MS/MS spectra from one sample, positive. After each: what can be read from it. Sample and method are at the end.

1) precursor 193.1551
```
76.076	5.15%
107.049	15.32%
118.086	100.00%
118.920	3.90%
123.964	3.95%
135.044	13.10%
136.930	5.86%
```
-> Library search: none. Tentative formulas, best first: C8H21N2O3+ 0.20. Small ions: 118.086 C5H12NO2+, 76.076 C3H10NO+. Eluted at 8.0 min.

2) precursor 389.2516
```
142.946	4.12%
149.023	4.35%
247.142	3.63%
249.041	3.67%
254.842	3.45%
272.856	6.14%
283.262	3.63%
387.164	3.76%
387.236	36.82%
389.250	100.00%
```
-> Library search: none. Tentative formulas, best first: C20H37O7+ 0.09. Eluted at 7.2 min.

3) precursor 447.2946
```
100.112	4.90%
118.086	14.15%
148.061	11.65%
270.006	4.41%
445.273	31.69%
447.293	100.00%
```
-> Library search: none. No confident formula. Small ions: 118.086 C5H12NO2+, 100.112 C6H14N+. Eluted at 7.4 min.

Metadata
Mass spectrometer: maXis
Run details: run type: blank; method: C18 positive ESI maXis
Data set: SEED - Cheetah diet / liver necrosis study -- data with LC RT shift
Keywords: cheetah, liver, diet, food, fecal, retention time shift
